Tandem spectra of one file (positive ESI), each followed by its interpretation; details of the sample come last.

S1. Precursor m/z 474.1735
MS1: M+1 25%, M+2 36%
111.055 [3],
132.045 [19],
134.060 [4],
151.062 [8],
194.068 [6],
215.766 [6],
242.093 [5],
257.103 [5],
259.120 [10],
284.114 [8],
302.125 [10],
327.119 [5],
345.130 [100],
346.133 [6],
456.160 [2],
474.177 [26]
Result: Likely Folinic acid, Nc1nc(=O)c2c([nH]1)NCC(CNc1ccc(C(=O)NC(CCC(=O)O)C(=O)O)cc1)N2C=O (C20H23N7O7, [M+H]+). Estimated probability 0.71. Elutes at 291 s. CE 40.
Fragment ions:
  m/z 132.045 C8H6NO+
  m/z 134.060 C8H8NO+
  m/z 151.062 C6H7N4O+
  m/z 194.068 C7H8N5O2+ (piece *C1CNc2[nH]c(N)nc(=O)c2N1C=O)
  m/z 242.093 C13H12N3O2+
  m/z 259.120 C13H15N4O2+
  m/z 327.119 C14H19N2O7+ (C6H5N5 lost)
  m/z 345.130 C15H17N6O4+ (C5H7NO3 lost)
  m/z 474.177 C20H24N7O7+ (precursor)
Chance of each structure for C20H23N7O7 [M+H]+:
  Folinic acid, Nc1nc(=O)c2c([nH]1)NCC(CNc1ccc(C(=O)NC(CCC(=O)O)C(=O)O)cc1)N2C=O, p=71%
  not listed, p=29%

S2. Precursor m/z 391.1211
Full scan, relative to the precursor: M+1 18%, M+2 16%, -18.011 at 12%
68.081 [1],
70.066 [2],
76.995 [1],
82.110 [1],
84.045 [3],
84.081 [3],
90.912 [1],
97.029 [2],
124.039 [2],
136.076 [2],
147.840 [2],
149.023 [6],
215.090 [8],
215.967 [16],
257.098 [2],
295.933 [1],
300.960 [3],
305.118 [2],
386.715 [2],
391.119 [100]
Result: Losses from the precursor: C6H8O6 to 215.090. By mass alone: 124.039 C6H6NO2+, 97.029 C5H5O2+, 84.081 C5H10N+, 84.045 C4H6NO+, 70.066 C4H8N+. Formula: undetermined. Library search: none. Elutes at 292 s. CE 40.

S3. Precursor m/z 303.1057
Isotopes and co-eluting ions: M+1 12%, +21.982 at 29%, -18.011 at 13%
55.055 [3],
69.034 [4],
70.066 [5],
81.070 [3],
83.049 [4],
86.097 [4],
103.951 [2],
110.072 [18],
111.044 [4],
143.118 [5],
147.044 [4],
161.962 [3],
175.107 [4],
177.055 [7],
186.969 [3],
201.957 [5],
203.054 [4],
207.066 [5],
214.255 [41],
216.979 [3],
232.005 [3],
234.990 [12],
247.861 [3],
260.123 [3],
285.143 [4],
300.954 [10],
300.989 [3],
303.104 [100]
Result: By mass alone: 111.044 C6H7O2+, 110.072 C5H8N3+, 86.097 C5H12N+, 83.049 C5H7O+, 81.070 C6H9+, 70.066 C4H8N+, 69.034 C4H5O+. Formula: undetermined. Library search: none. Elutes at 292 s. CE 40.

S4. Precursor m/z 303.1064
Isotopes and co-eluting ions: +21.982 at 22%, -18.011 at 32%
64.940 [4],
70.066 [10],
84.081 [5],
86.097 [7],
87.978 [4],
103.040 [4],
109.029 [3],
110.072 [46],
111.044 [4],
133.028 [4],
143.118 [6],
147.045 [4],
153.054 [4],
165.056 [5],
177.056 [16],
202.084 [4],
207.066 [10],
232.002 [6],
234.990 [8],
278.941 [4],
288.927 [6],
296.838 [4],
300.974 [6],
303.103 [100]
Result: By mass alone: 111.044 C6H7O2+, 110.072 C5H8N3+, 109.029 C6H5O2+, 103.040 C4H7O3+, 86.097 C5H12N+, 84.081 C5H10N+, 70.066 C4H8N+. Formula: undetermined. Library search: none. Elutes at 291 s. CE 40.

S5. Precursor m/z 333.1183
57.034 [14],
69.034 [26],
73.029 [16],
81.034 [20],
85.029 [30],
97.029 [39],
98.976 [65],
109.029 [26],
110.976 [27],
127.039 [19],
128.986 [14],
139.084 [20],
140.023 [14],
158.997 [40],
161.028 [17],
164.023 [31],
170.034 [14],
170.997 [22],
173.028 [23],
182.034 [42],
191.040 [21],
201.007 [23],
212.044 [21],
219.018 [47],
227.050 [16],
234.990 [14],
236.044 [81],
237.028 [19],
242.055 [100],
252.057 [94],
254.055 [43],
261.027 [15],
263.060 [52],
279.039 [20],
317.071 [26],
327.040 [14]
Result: Composition C14H21O9+; not identified further. Another ion of the same compound would help confirm this. The spectrum may be mixed. Elutes at 291 s. CE 40.

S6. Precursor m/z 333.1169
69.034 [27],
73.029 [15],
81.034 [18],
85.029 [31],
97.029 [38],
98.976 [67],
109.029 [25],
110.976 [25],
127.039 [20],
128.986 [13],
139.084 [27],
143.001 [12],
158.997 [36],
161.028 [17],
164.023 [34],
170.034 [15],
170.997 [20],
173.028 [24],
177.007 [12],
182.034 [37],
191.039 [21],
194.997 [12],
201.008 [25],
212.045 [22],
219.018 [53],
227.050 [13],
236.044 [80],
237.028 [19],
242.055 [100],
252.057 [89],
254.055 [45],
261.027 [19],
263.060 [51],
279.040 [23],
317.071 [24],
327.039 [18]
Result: Composition C12H22NaO9+; not identified further. A better scan would help confirm this. The spectrum may be mixed. Elutes at 290 s. CE 40.

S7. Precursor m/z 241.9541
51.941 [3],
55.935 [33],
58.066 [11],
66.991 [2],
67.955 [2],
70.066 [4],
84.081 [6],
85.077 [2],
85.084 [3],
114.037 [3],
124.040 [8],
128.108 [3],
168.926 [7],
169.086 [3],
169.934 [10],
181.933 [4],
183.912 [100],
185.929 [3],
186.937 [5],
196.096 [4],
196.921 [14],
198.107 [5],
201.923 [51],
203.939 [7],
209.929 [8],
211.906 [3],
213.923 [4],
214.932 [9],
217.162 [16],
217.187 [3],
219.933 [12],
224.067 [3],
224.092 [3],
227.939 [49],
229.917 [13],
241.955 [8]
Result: Likely inorganic or metal-containing ion. Estimated probability 0.80. Elutes at 291 s. CE 40.

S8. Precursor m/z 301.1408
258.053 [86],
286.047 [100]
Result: Composition C16H22NaO4+; not identified further. Another ion of the same compound would help confirm this. The spectrum may be mixed. Elutes at 292 s. CE 40.

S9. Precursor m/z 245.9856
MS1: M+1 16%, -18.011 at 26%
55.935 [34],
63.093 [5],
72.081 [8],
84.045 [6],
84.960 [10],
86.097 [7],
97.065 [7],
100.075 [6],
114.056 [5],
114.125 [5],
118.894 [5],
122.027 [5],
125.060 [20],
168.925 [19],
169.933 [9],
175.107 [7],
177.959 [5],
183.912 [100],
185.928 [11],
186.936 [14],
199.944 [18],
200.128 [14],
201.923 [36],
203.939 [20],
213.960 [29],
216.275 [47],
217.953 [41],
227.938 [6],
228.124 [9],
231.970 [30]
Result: Likely inorganic or metal-containing ion. Estimated probability 0.80. Elutes at 292 s. CE 40.

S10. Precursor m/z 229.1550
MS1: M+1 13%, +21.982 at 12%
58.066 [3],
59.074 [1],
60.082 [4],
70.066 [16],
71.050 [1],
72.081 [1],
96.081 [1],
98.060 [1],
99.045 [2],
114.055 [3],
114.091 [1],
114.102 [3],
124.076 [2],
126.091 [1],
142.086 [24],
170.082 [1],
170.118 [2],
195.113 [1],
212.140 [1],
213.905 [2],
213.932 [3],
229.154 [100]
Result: [M]+ of C11H21N2O3; best candidate, uncertain: Tmap, CC(C(=O)N1CCCC1C(=O)[O-])[N+](C)(C)C. Likely class: Carboxylic acids and derivatives. Estimated probability 0.68. Elutes at 291 s. CE 40.
Fragment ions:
  m/z 58.066 C3H8N+ (C8H13NO3 lost)
  m/z 60.082 C3H10N+ (C8H11NO3 lost)
  m/z 70.066 C4H8N+ (C7H13NO3 lost)
  m/z 71.050 C4H7O+ (C7H14N2O2 lost)
  m/z 72.081 C4H10N+ (C7H11NO3 lost)
  m/z 99.045 C5H7O2+ (C6H14N2O lost)
  m/z 114.055 C5H8NO2+ (C6H13NO lost)
  m/z 124.076 C7H10NO+ (C4H11NO2 lost)
  m/z 142.086 C7H12NO2+ (C4H9NO lost)
  m/z 170.082 C8H12NO3+ (C3H9N lost)
  m/z 170.118 C9H16NO2+ (C2H5NO lost)
  m/z 229.154 C11H21N2O3+ (precursor)
Chance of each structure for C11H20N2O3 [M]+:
  Tmap, CC(C(=O)N1CCCC1C(=O)[O-])[N+](C)(C)C, p=68%
  not listed, p=32%

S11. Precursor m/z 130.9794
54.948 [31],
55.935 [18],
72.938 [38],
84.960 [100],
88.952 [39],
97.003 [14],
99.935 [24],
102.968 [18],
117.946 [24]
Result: Likely inorganic or metal-containing ion. Estimated probability 0.80. The spectrum may be mixed. Elutes at 292 s. CE 40.

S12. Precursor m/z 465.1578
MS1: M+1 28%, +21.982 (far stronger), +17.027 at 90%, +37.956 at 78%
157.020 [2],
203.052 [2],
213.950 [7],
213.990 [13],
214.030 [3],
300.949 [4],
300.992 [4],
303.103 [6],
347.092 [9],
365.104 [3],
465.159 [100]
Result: Ion formula probably C17H30NaO13+. A better scan would help confirm this. Elutes at 293 s. CE 40.

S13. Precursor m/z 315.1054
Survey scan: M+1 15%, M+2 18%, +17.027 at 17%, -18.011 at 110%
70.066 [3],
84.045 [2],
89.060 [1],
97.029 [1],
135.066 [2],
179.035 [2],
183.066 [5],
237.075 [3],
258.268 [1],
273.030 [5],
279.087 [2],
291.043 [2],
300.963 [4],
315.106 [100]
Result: By mass alone: 135.066 C5H11O4+, 97.029 C5H5O2+, 89.060 C4H9O2+, 84.045 C4H6NO+, 70.066 C4H8N+. Formula: undetermined. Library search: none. Elutes at 291 s. CE 40.

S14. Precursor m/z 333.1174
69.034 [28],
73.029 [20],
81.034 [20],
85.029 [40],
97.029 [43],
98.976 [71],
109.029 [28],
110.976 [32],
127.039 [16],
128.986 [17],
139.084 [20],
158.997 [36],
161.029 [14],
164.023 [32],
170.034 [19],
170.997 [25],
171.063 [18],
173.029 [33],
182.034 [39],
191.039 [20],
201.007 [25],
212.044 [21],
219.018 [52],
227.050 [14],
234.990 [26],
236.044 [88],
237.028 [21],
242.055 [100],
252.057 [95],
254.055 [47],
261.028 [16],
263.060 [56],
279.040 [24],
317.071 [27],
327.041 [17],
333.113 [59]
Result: Composition C12H22NaO9+; not identified further. A better scan would help confirm this. The spectrum may be mixed. Elutes at 292 s. CE 40.

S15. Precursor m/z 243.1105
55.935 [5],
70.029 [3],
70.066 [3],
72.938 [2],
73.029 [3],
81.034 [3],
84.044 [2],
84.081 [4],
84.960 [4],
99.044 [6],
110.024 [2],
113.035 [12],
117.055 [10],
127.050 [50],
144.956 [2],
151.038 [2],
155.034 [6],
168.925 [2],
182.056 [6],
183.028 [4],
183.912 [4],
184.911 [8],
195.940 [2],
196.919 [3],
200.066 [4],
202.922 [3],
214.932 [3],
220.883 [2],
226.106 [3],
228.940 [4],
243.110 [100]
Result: Ion C12H16N2NaO2+, likely [M+Na]+ of C12H16N2O2; structure open. Another ion of the same compound would help confirm this. Estimated probability 0.76. The spectrum may be mixed. Elutes at 290 s. CE 40.
Fragment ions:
  m/z 70.029 C3H4NO+ (C9H12NNaO lost)
  m/z 70.066 C4H8N+ (C8H8NNaO2 lost)
  m/z 73.029 C3H5O2+ (C9H11N2Na lost)
  m/z 81.034 C5H5O+ (C7H11N2NaO lost)
  m/z 84.044 C4H6NO+ (C8H10NNaO lost)
  m/z 84.081 C5H10N+ (C7H6NNaO2 lost)
  m/z 99.044 C5H7O2+ (C7H9N2Na lost)
  m/z 110.024 C5H4NO2+ (C7H12NNa lost)
  m/z 113.035 C4H5N2O2+ (C8H11Na lost)
  m/z 127.050 C5H7N2O2+ (C7H9Na lost)
  m/z 155.034 C8H6NNaO+•
  m/z 243.110 C12H16N2NaO2+ (precursor)

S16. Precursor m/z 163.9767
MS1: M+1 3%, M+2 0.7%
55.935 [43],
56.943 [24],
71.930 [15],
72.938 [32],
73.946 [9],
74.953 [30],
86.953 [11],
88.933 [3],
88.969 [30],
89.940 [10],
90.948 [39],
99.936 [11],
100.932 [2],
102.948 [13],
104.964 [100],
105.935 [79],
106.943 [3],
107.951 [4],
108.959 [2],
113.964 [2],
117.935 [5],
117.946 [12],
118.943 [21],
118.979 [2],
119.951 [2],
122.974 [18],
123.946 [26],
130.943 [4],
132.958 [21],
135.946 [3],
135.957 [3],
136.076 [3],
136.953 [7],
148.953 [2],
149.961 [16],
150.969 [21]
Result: Likely inorganic or metal-containing ion. Estimated probability 0.80. Elutes at 293 s. CE 40.

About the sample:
Organism or sample type: Triticum aestivum
Acquired on: Thermo Q Exactive HF-X Orbitrap
Sample metadata: material: grain; strain: Zhengmai 7698; method: positive polarity, C18; extract: 80% methanol; sample source: wheat grains; chromatography: Reversed phase; Thermo Hypersil GOLD C18 (100 x 2.1mm, 1.9um)
Project: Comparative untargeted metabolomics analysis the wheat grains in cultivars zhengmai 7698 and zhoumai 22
